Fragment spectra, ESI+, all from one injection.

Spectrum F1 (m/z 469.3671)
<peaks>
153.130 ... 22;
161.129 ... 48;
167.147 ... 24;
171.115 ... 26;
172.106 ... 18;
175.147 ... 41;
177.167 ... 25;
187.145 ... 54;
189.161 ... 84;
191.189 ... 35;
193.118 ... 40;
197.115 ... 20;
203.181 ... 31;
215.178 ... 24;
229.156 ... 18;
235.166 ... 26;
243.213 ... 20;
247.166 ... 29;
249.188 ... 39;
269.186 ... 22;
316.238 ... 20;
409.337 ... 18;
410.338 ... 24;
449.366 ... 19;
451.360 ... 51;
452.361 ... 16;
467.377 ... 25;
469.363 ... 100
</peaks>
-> The ion is C31H49O3+. Much of the strong signal is not assigned to this ion. RT 8.1 min.

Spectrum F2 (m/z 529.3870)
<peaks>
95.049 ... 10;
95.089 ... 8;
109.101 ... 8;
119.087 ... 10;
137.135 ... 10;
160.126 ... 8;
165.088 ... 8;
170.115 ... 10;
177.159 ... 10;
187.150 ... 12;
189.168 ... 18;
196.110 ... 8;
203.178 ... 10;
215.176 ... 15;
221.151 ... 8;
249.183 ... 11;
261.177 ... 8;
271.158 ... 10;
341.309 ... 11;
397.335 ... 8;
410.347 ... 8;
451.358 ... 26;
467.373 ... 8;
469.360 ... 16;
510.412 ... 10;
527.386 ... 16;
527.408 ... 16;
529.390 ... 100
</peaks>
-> The ion is C33H53O5+. This scan alone may not settle the call. RT 8.1 min.

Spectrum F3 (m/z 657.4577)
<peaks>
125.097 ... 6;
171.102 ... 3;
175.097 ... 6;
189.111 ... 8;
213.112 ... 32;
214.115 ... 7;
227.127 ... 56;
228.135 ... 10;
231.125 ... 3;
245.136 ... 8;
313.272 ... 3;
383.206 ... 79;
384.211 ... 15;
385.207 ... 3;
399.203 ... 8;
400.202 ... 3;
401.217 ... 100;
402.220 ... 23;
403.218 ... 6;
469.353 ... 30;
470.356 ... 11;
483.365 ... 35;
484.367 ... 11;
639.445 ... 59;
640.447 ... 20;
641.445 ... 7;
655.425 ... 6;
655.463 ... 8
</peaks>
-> Best ion formula, uncertain: C36H65O10+. RT 8.1 min.
Peaks:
- 175.097: C8H15O4+
- 189.111: C9H17O4+
- 213.112: C11H17O4+
- 227.127: C12H19O4+
- 245.136: C12H21O5+
- 383.206: C20H31O7+
- 399.203: C20H31O8+
- 401.217: C20H33O8+
- 469.353: C27H49O6+
- 483.365: C28H51O6+
- 639.445: C36H63O9+

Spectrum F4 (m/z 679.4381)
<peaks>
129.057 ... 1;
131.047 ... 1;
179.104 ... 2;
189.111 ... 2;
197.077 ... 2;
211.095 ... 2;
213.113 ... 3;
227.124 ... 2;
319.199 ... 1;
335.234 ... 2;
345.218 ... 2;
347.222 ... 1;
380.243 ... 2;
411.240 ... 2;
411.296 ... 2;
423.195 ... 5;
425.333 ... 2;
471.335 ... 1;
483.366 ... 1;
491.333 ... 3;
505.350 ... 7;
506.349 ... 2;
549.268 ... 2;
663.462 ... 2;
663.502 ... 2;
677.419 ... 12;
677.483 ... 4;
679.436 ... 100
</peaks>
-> The ion is C36H64NaO10+. This ion alone may not settle the call. Estimated probability 0.91. RT 8.1 min.
Peaks:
- 131.047: C7H8NaO+
- 179.104: C9H16NaO2+
- 189.111: C9H17O4+
- 197.077: C8H14NaO4+
- 213.113: C11H17O4+
- 227.124: C10H20NaO4+
- 347.222: C21H31O4+
- 411.240: C22H35O7+
- 411.296: C20H43O8+
- 423.195: C20H32NaO8+
- 679.436: precursor

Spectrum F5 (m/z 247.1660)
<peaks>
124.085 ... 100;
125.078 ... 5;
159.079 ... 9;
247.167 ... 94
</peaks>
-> The ion is C12H19N6+. This scan alone may not settle the call. RT 8.1 min.

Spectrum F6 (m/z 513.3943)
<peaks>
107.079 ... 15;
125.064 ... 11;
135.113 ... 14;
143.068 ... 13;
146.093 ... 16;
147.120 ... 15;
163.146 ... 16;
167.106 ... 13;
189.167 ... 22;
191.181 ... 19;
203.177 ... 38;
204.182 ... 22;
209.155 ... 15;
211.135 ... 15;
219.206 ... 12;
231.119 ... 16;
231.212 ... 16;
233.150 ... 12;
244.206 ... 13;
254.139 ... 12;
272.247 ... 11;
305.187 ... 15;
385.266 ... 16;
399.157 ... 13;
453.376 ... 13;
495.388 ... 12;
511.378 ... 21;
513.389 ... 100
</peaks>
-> The ion is C33H53O4+. This scan alone may not settle the call. Much of the strong signal is not assigned to this ion. RT 8.1 min.

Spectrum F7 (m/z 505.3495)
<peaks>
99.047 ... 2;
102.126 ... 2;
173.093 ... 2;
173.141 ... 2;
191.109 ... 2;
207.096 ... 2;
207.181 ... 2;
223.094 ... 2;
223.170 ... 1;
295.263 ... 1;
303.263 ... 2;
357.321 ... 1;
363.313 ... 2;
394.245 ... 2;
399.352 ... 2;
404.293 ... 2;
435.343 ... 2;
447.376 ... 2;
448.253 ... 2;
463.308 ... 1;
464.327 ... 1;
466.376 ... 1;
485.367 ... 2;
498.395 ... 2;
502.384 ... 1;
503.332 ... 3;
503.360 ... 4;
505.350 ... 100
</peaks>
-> Best ion formula, uncertain: C30H49O6+. This scan alone may not settle the call. RT 8.1 min.

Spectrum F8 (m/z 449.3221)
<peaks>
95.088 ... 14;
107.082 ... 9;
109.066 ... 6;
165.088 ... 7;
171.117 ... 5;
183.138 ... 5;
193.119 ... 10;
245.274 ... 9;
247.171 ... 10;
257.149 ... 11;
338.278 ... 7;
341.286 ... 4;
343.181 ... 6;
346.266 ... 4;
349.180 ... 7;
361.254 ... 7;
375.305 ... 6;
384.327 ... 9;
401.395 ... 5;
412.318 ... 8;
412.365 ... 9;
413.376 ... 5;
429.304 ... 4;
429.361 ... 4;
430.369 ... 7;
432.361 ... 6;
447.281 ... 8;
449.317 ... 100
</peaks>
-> By mass alone: 171.117 C13H15+, 109.066 C7H9O+. RT 8.1 min.

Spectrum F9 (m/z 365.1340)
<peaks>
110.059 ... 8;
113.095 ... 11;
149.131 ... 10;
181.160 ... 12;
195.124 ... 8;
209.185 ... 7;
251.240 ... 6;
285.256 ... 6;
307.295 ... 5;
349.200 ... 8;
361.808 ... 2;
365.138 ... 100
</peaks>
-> Best ion formula, uncertain: C20H22NaO5+. This scan alone may not settle the call. RT 8.1 min.

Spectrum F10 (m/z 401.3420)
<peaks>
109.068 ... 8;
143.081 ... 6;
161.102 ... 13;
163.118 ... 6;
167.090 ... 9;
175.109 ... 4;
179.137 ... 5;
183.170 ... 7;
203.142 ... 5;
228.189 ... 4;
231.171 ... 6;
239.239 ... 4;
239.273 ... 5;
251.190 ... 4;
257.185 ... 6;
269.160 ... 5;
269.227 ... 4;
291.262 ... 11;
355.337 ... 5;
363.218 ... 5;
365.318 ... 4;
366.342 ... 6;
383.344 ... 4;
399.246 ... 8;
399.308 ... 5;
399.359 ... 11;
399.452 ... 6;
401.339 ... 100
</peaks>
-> Best ion formula, uncertain: C27H45O2+. This scan alone may not settle the call. RT 8.1 min.

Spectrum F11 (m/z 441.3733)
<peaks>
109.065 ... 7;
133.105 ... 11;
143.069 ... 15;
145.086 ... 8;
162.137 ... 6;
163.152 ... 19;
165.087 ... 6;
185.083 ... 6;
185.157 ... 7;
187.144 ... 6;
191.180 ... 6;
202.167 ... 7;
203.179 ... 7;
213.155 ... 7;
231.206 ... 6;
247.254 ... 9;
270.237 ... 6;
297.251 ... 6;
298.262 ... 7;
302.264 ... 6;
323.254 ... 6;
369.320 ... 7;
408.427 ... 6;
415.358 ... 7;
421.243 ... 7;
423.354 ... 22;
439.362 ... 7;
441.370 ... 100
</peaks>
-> Best ion formula, uncertain: C30H49O2+. RT 8.2 min.

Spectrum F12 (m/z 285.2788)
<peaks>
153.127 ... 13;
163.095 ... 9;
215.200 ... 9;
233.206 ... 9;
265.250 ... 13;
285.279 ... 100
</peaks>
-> Best ion formula, uncertain: C18H37O2+. RT 8.2 min.

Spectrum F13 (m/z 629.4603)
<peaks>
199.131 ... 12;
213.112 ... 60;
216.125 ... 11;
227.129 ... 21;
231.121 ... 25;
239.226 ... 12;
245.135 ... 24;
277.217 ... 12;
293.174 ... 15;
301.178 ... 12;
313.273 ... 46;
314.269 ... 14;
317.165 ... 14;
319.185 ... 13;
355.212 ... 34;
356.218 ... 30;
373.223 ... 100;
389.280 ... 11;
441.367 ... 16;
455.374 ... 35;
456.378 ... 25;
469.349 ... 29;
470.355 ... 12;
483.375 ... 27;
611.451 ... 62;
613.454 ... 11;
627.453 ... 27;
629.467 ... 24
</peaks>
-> Mass differences fit H2O to 611.451. RT 8.2 min.

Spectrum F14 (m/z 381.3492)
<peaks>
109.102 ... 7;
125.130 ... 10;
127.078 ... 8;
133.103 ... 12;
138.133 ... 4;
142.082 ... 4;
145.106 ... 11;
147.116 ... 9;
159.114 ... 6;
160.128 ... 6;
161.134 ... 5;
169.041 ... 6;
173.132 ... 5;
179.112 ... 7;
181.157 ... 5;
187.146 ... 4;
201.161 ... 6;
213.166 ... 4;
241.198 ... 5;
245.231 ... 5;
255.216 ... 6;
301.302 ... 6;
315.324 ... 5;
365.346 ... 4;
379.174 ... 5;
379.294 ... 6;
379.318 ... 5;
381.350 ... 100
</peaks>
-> Best ion formula, uncertain: C28H45+. This scan alone may not settle the call. RT 8.2 min.

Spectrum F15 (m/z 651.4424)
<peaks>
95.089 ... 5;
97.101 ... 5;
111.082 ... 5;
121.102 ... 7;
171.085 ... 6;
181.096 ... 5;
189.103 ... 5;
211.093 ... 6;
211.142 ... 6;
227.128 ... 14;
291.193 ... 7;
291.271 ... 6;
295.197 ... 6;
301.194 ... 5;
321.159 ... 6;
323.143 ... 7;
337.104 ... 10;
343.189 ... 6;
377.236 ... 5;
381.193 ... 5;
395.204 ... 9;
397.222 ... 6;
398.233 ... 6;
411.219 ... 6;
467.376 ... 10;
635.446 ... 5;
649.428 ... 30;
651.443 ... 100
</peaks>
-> By mass alone: 121.102 C9H13+, 97.101 C7H13+. RT 8.2 min.

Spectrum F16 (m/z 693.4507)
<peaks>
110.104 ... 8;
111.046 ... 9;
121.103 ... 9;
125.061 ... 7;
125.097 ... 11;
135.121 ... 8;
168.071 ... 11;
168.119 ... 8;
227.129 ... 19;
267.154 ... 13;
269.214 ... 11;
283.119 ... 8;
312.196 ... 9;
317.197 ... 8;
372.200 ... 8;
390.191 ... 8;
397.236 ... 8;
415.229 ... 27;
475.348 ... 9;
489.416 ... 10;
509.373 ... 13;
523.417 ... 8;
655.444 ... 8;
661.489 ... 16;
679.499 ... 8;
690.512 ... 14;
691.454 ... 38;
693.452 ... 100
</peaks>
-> Best ion formula, uncertain: C37H66NaO10+. This scan alone may not settle the call. RT 8.2 min.

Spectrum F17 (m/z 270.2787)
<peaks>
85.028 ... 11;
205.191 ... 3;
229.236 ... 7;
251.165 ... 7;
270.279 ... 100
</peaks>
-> Best ion formula, uncertain: C17H36NO+. RT 8.2 min.

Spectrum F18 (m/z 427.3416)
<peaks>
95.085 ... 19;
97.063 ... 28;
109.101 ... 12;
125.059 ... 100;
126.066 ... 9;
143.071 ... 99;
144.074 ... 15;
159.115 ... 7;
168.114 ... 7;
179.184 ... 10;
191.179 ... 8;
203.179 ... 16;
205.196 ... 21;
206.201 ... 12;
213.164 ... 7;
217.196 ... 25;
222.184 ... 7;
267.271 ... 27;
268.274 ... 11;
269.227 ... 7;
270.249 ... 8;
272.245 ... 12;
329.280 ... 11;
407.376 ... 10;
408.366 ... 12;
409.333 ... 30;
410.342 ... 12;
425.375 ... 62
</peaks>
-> Best ion formula, uncertain: C25H47O5+. This scan alone may not settle the call. Estimated probability 0.82. RT 8.3 min.
Peaks:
- 95.085: C7H11+
- 109.101: C8H13+
- 125.059: C7H9O2+
- 143.071: C7H11O3+
- 191.179: C14H23+
- 203.179: C15H23+
- 205.196: C15H25+
- 213.164: C16H21+
- 217.196: C16H25+
- 409.333: C25H45O4+

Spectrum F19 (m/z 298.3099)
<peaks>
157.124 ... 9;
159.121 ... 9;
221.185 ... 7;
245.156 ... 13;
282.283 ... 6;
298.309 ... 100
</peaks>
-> Best ion formula, uncertain: C19H40NO+. RT 8.3 min.

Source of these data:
MS platform: maXis
Study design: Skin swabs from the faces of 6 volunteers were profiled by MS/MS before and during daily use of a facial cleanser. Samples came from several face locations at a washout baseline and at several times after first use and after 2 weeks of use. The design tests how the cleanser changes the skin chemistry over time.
This injection: run type: blank
Study: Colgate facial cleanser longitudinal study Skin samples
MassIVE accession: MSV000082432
